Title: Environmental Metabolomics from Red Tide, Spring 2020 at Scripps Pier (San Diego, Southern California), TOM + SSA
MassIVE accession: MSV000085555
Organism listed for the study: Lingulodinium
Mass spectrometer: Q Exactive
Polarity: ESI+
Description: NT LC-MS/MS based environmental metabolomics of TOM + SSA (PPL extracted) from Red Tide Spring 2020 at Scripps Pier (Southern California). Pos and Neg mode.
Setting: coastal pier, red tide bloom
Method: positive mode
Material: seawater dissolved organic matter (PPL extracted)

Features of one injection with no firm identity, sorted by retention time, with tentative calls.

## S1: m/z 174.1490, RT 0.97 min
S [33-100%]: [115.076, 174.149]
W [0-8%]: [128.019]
Ion C9H20NO2+, likely [M]+ of C9H20NO2; structure open. (p = 0.71).
Possible structures for C9H20NO2 [M]+ (probability): (4-methoxy-2-methyl-4-oxobutyl)-trimethylazanium, COC(=O)CC(C)C[N+](C)(C)C (0.35); Butyrylcholine, CCCC(=O)OCC[N+](C)(C)C (0.06); (5-methoxy-5-oxopentyl)trimethylazanium, COC(=O)CCCC[N+](C)(C)C (0.06); (2-methoxy-4-oxopentyl)-trimethylazanium, COC(CC(C)=O)C[N+](C)(C)C (0.05); trimethyl-[2-(2-methylpropanoyloxy)ethyl]azanium, CC(C)C(=O)OCC[N+](C)(C)C (0.03); none of these (0.45)
Peak formulas, by exact mass: 115.076 C6H11O2+ (loss of C3H9N); 174.149 precursor

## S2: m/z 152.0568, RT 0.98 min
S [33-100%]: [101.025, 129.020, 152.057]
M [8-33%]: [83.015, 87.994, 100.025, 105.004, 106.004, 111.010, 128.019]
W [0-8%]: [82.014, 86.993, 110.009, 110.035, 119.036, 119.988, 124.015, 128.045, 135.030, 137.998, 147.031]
Ion formula C5H6N5O+; adduct and structure open. Some main peaks are unassigned, so the spectrum may be mixed.

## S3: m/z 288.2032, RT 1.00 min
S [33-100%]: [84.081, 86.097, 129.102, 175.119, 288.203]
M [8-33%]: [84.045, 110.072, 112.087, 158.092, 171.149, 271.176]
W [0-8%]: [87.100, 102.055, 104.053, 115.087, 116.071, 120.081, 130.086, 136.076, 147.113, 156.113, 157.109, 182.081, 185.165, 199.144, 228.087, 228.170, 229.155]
[M+H]+ of C12H25N5O3; probably isoleucylarginine, CCC(C)C(N)C(=O)NC(CCCN=C(N)N)C(=O)O or a near isomer. Likely class: Carboxylic acids and derivatives. (p = 0.74).
Possible structures for C12H25N5O3 [M+H]+ (probability): LR dipeptide, CC(C)CC(N)C(=O)NC(CCCN=C(N)N)C(=O)O (0.24); isoleucylarginine, CCC(C)C(N)C(=O)NC(CCCN=C(N)N)C(=O)O (0.13); none of these (0.63)
Peak formulas, by exact mass: 84.045 C4H6NO+; 84.081 C5H10N+; 86.097 C5H12N+; 102.055 C4H8NO2+ (loss of C8H18N4O); 110.072 C5H8N3+ (loss of C7H18N2O3); 112.087 C5H10N3+ (loss of C7H16N2O3); 115.087 C5H11N2O+ (loss of C7H15N3O2); 116.071 C5H10NO2+ (loss of C7H16N4O); 120.081 C8H10N+ (loss of C4H16N4O3); 129.102 C6H13N2O+ (loss of C6H13N3O2); 130.086 C6H12NO2+ (loss of C6H14N4O); 136.076 C8H10NO+ (loss of C4H16N4O2); 147.113 C6H15N2O2+ (loss of C6H11N3O); 156.113 C7H14N3O+ (loss of C5H12N2O2); 157.109 C6H13N4O+ (loss of C6H13NO2); 158.092 C6H12N3O2+ (loss of C6H14N2O); 171.149 C9H19N2O+ (loss of C3H7N3O2); 175.119 C6H15N4O2+ (loss of C6H11NO); 185.165 C10H21N2O+ (loss of C2H5N3O2); 199.144 C10H19N2O2+ (loss of C2H7N3O); 229.155 C11H21N2O3+ (loss of CH5N3); 271.176 C12H23N4O3+ (loss of NH3); 288.203 precursor

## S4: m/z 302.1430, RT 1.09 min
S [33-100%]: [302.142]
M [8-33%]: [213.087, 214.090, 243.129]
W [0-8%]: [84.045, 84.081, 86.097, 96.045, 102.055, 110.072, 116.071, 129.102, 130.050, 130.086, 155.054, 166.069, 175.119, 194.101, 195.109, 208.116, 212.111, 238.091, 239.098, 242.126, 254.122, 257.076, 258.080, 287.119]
Best ion formula, uncertain: C13H21N2O6+. The selected precursor is its M+1 isotope peak.

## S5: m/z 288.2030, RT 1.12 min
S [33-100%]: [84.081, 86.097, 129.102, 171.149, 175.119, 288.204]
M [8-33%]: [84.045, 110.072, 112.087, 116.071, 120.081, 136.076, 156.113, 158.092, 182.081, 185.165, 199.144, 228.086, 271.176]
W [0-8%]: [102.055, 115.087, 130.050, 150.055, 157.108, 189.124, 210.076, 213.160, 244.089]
[M+H]+ of C12H25N5O3; probably isoleucylarginine, CCC(C)C(N)C(=O)NC(CCCN=C(N)N)C(=O)O or a near isomer. Likely class: Carboxylic acids and derivatives. (p = 0.72).
Possible structures for C12H25N5O3 [M+H]+ (probability): LR dipeptide, CC(C)CC(N)C(=O)NC(CCCN=C(N)N)C(=O)O (0.24); isoleucylarginine, CCC(C)C(N)C(=O)NC(CCCN=C(N)N)C(=O)O (0.13); none of these (0.63)
Peak formulas, by exact mass: 84.045 C4H6NO+; 84.081 C5H10N+; 86.097 C5H12N+; 102.055 C4H8NO2+ (loss of C8H18N4O); 110.072 C5H8N3+ (loss of C7H18N2O3); 112.087 C5H10N3+ (loss of C7H16N2O3); 115.087 C5H11N2O+ (loss of C7H15N3O2); 116.071 C5H10NO2+ (loss of C7H16N4O); 120.081 C8H10N+ (loss of C4H16N4O3); 129.102 C6H13N2O+ (loss of C6H13N3O2); 130.050 C5H8NO3+ (loss of C7H18N4); 136.076 C8H10NO+ (loss of C4H16N4O2); 150.055 C8H8NO2+ (loss of C4H18N4O); 156.113 C7H14N3O+ (loss of C5H12N2O2); 157.108 C6H13N4O+ (loss of C6H13NO2); 158.092 C6H12N3O2+ (loss of C6H14N2O); 171.149 C9H19N2O+ (loss of C3H7N3O2); 175.119 C6H15N4O2+ (loss of C6H11NO); 185.165 C10H21N2O+ (loss of C2H5N3O2); 189.124 C8H17N2O3+ (loss of C4H9N3); 199.144 C10H19N2O2+ (loss of C2H7N3O); 213.160 C11H21N2O2+ (loss of CH5N3O); 271.176 C12H23N4O3+ (loss of NH3); 288.204 precursor

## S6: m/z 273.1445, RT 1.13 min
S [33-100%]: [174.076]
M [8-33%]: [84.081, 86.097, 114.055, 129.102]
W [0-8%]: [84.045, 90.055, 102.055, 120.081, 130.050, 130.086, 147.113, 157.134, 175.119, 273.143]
Ion C12H21N2O5+, likely [M+H]+ of C12H20N2O5; structure open. Likely class: Carboxylic acids and derivatives. (p = 0.76).
Peak formulas, by exact mass: 84.045 C4H6NO+ (loss of C8H15NO4); 84.081 C5H10N+ (loss of C7H11NO5); 86.097 C5H12N+ (loss of C7H9NO5); 114.055 C5H8NO2+ (loss of C7H13NO3); 129.102 C6H13N2O+ (loss of C6H8O4); 174.076 C7H12NO4+ (loss of C5H9NO); 273.143 precursor

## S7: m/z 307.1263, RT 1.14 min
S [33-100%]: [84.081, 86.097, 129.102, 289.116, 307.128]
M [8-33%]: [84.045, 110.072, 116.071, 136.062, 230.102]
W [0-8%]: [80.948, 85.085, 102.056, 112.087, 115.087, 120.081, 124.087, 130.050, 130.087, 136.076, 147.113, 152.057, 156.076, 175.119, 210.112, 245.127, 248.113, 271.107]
Ion C13H20N2NaO5+, likely [M+Na]+ of C13H20N2O5; structure open. This scan alone may not settle the call. (p = 0.70).
Possible structures for C13H20N2O5 [M+Na]+ (probability): Palythene, CC=CNC1=C(OC)C(=NCC(=O)O)CC(O)(CO)C1 (0.14); COC1=C(NCC(=O)O)CCCCCC1=NCC(=O)O (0.04); none of these (0.82)
Peak formulas, by exact mass: 84.045 C4H6NO+; 84.081 C5H10N+; 86.097 C5H12N+; 102.056 C4H8NO2+; 115.087 C5H11N2O+ (loss of C8H9NaO4); 116.071 C5H10NO2+ (loss of C8H10NNaO3); 120.081 C8H10N+ (loss of C5H10NNaO5); 129.102 C6H13N2O+ (loss of C7H7NaO4); 130.050 C5H8NO3+ (loss of C8H12NNaO2); 130.087 C6H12NO2+ (loss of C7H8NNaO3); 136.076 C8H10NO+ (loss of C5H10NNaO4); 147.113 C6H15N2O2+ (loss of C7H5NaO3); 210.112 C11H16NO3+ (loss of C2H4NNaO2); 230.102 C10H16NO5+ (loss of C3H4NNa); 245.127 C12H18N2NaO2+ (loss of CH2O3); 289.116 C13H18N2NaO4+ (loss of H2O); 307.128 precursor

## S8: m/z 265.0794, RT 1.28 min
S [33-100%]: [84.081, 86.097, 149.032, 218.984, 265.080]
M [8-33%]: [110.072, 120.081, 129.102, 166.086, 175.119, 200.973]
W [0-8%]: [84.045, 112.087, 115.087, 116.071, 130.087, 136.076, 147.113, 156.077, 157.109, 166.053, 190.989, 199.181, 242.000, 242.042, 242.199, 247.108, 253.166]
Low-mass fragments fit 130.087 C6H12NO2+, 129.102 C6H13N2O+, 116.071 C5H10NO2+, 112.087 C5H10N3+, 110.072 C5H8N3+, 86.097 C5H12N+, 84.081 C5H10N+, 84.045 C4H6NO+.

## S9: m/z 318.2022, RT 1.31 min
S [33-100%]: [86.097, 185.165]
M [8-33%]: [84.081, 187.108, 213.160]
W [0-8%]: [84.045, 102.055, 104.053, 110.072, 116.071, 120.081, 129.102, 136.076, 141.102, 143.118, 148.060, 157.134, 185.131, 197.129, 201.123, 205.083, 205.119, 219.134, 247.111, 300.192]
Tentatively Ile-Ser-Val, CCC(C)C(N)C(=O)NC(CO)C(=O)NC(C(=O)O)C(C)C or a related isomer (C14H27N3O5, [M+H]+). Likely class: Polypeptides. (p = 0.51).
Peak formulas, by exact mass: 84.045 C4H6NO+; 84.081 C5H10N+; 86.097 C5H12N+; 120.081 C8H10N+ (loss of C6H18N2O5); 129.102 C6H13N2O+ (loss of C8H15NO4); 157.134 C8H17N2O+ (loss of C6H11NO4); 185.165 C10H21N2O+ (loss of C4H7NO4); 187.108 C8H15N2O3+ (loss of C6H13NO2); 201.123 C9H17N2O3+ (loss of C5H11NO2); 213.160 C11H21N2O2+ (loss of C3H7NO3)

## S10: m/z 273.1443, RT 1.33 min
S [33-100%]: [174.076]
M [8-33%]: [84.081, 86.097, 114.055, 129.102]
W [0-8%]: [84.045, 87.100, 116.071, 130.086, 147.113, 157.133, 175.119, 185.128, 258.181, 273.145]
Ion C12H21N2O5+, likely [M+H]+ of C12H20N2O5; structure open. Likely class: Carboxylic acids and derivatives. (p = 0.76).
Peak formulas, by exact mass: 84.045 C4H6NO+ (loss of C8H15NO4); 84.081 C5H10N+ (loss of C7H11NO5); 86.097 C5H12N+ (loss of C7H9NO5); 114.055 C5H8NO2+ (loss of C7H13NO3); 129.102 C6H13N2O+ (loss of C6H8O4); 130.086 C6H12NO2+ (loss of C6H9NO3); 157.133 C8H17N2O+ (loss of C4H4O4); 174.076 C7H12NO4+ (loss of C5H9NO); 273.145 precursor

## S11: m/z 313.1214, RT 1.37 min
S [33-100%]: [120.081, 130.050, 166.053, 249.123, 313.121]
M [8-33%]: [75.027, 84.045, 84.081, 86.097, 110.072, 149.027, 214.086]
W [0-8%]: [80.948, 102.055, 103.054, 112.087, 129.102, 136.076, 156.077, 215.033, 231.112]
Tentatively CS(=O)CCC(NC(=O)C(N)Cc1ccccc1)C(=O)O or a related isomer (C14H20N2O4S, [M+H]+). Likely class: Carboxylic acids and derivatives. (p = 0.67).
Possible structures for C14H20N2O4S [M+H]+ (probability): CS(=O)CCC(NC(=O)C(N)Cc1ccccc1)C(=O)O (0.67); none of these (0.33)
Peak formulas, by exact mass: 75.027 C3H7S+; 84.045 C4H6NO+; 84.081 C5H10N+; 86.097 C5H12N+; 102.055 C4H8NO2+; 120.081 C8H10N+ (loss of C6H11NO4S); 129.102 C6H13N2O+ (loss of C8H8O3S); 130.050 C5H8NO3+ (loss of C9H13NOS); 136.076 C8H10NO+ (loss of C6H11NO3S); 149.027 C5H9O3S+ (loss of C9H12N2O); 166.053 C5H12NO3S+ (loss of C9H9NO); 214.086 C13H12NO2+ (loss of CH9NO2S); 249.123 C13H17N2O3+ (loss of CH4OS); 313.121 precursor

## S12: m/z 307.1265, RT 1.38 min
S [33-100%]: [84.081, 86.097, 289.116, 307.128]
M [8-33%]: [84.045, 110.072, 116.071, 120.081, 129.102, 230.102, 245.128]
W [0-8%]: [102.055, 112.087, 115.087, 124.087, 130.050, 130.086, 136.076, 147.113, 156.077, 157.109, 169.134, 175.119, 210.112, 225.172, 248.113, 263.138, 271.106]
[M+Na]+ of C13H20N2O5; best candidate, uncertain: Palythene, CC=CNC1=C(OC)C(=NCC(=O)O)CC(O)(CO)C1. Likely class: Carboxylic acids and derivatives. Another ion of the same compound would help confirm this. (p = 0.64).
Peak formulas, by exact mass: 84.045 C4H6NO+; 84.081 C5H10N+; 86.097 C5H12N+; 115.087 C5H11N2O+ (loss of C8H9NaO4); 116.071 C5H10NO2+ (loss of C8H10NNaO3); 120.081 C8H10N+ (loss of C5H10NNaO5); 129.102 C6H13N2O+ (loss of C7H7NaO4); 130.086 C6H12NO2+ (loss of C7H8NNaO3); 136.076 C8H10NO+ (loss of C5H10NNaO4); 210.112 C11H16NO3+ (loss of C2H4NNaO2); 230.102 C10H16NO5+ (loss of C3H4NNa); 289.116 C13H18N2NaO4+ (loss of H2O); 307.128 precursor

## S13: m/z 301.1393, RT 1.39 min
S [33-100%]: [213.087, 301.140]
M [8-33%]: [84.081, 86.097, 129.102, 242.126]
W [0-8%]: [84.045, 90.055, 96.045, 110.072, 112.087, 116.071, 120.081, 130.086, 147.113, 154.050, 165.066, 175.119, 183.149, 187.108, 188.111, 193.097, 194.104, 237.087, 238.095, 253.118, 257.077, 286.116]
Ion C13H21N2O6+, likely [M+H]+ of C13H20N2O6; structure open. (p = 0.79).
Peak formulas, by exact mass: 84.045 C4H6NO+; 84.081 C5H10N+; 86.097 C5H12N+; 116.071 C5H10NO2+ (loss of C8H11NO4); 129.102 C6H13N2O+ (loss of C7H8O5); 154.050 C7H8NO3+ (loss of C6H13NO3); 187.108 C8H15N2O3+ (loss of C5H6O3); 193.097 C10H13N2O2+ (loss of C3H8O4); 213.087 C9H13N2O4+ (loss of C4H8O2); 237.087 C11H13N2O4+ (loss of C2H8O2); 242.126 C11H18N2O4+•; 253.118 C12H17N2O4+ (loss of CH4O2); 257.077 C10H13N2O6+ (loss of C3H8); 286.116 C12H18N2O6+•; 301.140 precursor

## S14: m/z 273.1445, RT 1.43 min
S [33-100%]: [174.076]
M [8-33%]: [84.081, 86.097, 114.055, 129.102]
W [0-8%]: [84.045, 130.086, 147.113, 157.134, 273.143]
Ion C12H21N2O5+, likely [M+H]+ of C12H20N2O5; structure open. Likely class: Carboxylic acids and derivatives. (p = 0.77).
Peak formulas, by exact mass: 84.045 C4H6NO+ (loss of C8H15NO4); 84.081 C5H10N+ (loss of C7H11NO5); 86.097 C5H12N+ (loss of C7H9NO5); 114.055 C5H8NO2+ (loss of C7H13NO3); 129.102 C6H13N2O+ (loss of C6H8O4); 174.076 C7H12NO4+ (loss of C5H9NO); 273.143 precursor

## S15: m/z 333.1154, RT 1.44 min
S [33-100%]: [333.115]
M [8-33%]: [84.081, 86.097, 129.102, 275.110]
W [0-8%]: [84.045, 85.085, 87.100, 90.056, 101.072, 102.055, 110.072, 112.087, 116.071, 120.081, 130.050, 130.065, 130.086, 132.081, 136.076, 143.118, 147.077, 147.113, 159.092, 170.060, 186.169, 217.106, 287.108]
Low-mass fragments fit 147.113 C6H15N2O2+, 147.077 C5H11N2O3+, 136.076 C8H10NO+, 130.065 C9H8N+, 130.050 C5H8NO3+, 129.102 C6H13N2O+, 120.081 C8H10N+, 110.072 C5H8N3+, 102.055 C4H8NO2+, 86.097 C5H12N+, 84.081 C5H10N+, 84.045 C4H6NO+.

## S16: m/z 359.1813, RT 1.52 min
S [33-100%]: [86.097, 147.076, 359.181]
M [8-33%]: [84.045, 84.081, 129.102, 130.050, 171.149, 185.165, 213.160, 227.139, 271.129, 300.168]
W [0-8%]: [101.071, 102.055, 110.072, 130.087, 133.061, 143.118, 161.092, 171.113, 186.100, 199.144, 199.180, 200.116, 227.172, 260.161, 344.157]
Best ion formula, uncertain: C16H27N2O7+. This scan alone may not settle the call. (p = 0.70).
Peak formulas, by exact mass: 84.045 C4H6NO+; 84.081 C5H10N+; 86.097 C5H12N+; 101.071 C4H9N2O+; 102.055 C4H8NO2+; 129.102 C6H13N2O+; 130.050 C5H8NO3+; 133.061 C4H9N2O3+; 143.118 C7H15N2O+; 147.076 C5H11N2O3+; 161.092 C6H13N2O3+ (loss of C10H14O4); 171.149 C9H19N2O+ (loss of C7H8O6); 185.165 C10H21N2O+ (loss of C6H6O6); 199.144 C10H19N2O2+ (loss of C6H8O5); 199.180 C11H23N2O+ (loss of C5H4O6); 213.160 C11H21N2O2+ (loss of C5H6O5); 227.139 C11H19N2O3+ (loss of C5H8O4); 271.129 C12H19N2O5+ (loss of C4H8O2); 300.168 C14H24N2O5+•; 359.181 precursor

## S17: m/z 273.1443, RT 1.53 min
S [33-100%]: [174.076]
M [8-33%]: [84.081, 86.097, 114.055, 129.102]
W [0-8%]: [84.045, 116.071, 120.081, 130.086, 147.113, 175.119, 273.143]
Ion C12H21N2O5+, likely [M+H]+ of C12H20N2O5; structure open. Likely class: Carboxylic acids and derivatives. (p = 0.77).
Peak formulas, by exact mass: 84.045 C4H6NO+ (loss of C8H15NO4); 84.081 C5H10N+ (loss of C7H11NO5); 86.097 C5H12N+ (loss of C7H9NO5); 114.055 C5H8NO2+ (loss of C7H13NO3); 129.102 C6H13N2O+ (loss of C6H8O4); 174.076 C7H12NO4+ (loss of C5H9NO); 273.143 precursor

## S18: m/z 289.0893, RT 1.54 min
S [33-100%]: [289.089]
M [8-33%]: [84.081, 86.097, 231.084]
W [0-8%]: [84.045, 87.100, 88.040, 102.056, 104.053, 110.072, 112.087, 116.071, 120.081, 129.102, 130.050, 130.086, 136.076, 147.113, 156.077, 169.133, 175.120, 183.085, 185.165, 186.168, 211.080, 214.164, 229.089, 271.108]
Low-mass fragments fit 156.077 C6H10N3O2+, 136.076 C8H10NO+, 130.086 C6H12NO2+, 130.050 C5H8NO3+, 116.071 C5H10NO2+, 112.087 C5H10N3+, 110.072 C5H8N3+, 86.097 C5H12N+, 84.081 C5H10N+, 84.045 C4H6NO+.

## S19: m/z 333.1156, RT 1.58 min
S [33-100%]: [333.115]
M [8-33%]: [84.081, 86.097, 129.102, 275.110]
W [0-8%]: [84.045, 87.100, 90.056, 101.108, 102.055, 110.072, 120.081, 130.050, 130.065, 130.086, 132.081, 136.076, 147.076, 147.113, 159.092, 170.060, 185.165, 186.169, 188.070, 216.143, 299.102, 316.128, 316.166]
Low-mass fragments fit 147.113 C6H15N2O2+, 147.076 C5H11N2O3+, 136.076 C8H10NO+, 132.081 C9H10N+, 130.086 C6H12NO2+, 130.065 C9H8N+, 130.050 C5H8NO3+, 129.102 C6H13N2O+, 120.081 C8H10N+, 110.072 C5H8N3+, 86.097 C5H12N+, 84.081 C5H10N+, 84.045 C4H6NO+.
